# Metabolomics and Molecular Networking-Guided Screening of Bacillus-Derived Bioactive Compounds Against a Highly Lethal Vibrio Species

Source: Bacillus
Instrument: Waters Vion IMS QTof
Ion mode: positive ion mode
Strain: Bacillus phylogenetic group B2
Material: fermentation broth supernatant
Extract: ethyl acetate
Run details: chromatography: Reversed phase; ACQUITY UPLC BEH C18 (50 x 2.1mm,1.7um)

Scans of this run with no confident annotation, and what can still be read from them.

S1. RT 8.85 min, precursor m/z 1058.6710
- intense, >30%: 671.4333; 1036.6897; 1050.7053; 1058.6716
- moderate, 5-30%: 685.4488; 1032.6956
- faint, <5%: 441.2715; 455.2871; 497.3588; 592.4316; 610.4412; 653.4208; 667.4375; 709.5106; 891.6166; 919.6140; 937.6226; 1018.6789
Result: Composition C53H93N7NaO13+; not identified further. Another ion of the same compound would help confirm this.

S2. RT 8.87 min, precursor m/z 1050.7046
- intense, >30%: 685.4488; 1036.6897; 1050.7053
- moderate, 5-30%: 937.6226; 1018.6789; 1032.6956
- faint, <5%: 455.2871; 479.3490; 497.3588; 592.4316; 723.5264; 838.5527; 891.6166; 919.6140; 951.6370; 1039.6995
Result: C54H96N7O13+; most likely C54H95N7O13 as [M+H]+. No structure assigned.
Peaks: 951.6370 C49H87N6O12+ (C5H9NO lost); 1018.6789 C53H92N7O12+ (CH4O lost); 1032.6956 C54H94N7O12+ (H2O lost); 1036.6897 C53H94N7O13+ (CH2 lost); 1050.7053 precursor

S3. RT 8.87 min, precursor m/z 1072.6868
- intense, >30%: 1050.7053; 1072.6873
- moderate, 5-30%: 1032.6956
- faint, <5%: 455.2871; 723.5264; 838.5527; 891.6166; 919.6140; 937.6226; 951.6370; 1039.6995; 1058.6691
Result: Composition C54H95N7NaO13+; not identified further. Another ion of the same compound would help confirm this.

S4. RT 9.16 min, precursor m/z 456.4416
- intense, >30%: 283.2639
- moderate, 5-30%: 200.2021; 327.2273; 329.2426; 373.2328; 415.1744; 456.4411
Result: Tentative composition C28H58NO3+. This scan alone may not settle the call.
Peaks: 283.2639 C18H35O2+; 456.4411 precursor

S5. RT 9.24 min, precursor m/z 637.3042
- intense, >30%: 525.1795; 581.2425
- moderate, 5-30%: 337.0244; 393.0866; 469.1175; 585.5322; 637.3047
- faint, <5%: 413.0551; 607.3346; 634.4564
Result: Precursor loses C4H8 to 581.2425. Ranked ion formulas (unconfirmed): C29H49O15+ (86% of fragment height).

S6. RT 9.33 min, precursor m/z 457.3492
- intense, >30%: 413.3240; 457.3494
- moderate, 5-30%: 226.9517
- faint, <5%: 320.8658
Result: Composition C24H50NaO6+; not identified further. This scan alone may not settle the call.
Ranked candidates for C24H50O6 [M+Na]+: 0.32 CCCCCCCCCCCCCCOCCOCCOCCOCCOCCO; 0.03 CCCCCCCCCCCCOCC(C)OCC(C)OCCOCCOCCO; 0.65 other

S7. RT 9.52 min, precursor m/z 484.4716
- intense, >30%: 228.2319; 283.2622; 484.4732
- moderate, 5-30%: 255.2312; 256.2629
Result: Composition C30H62NO3+; not identified further. This scan alone may not settle the call.
Peaks: 228.2319 C14H30NO+; 255.2312 C16H31O2+; 256.2629 C16H34NO+; 283.2622 C18H35O2+; 484.4732 precursor

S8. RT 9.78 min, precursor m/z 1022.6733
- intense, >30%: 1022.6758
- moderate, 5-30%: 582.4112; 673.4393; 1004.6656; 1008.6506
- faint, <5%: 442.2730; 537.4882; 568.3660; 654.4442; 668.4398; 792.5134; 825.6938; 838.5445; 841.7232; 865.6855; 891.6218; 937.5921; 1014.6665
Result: [M+H]+ of C52H91N7O13; a weak lead is COC(=O)CC1NC(=O)C(C(C)C)NC(=O)C(CC(C)C)NC(=O)C(CC(C)C)NC(=O)C(CCC(=O)O)NC(=O)CC(CCCCCCCCC(C)C)OC(=O)C(C(C)C)NC(=O)C(CC(C)C)NC1=O or something close to it. Likely class: Peptidomimetics. This scan alone may not settle the call.
Peaks: 792.5134 C41H70N5O10+; 825.6938 C49H89N6O4+; 1004.6656 C52H90N7O12+ (H2O lost); 1022.6758 precursor
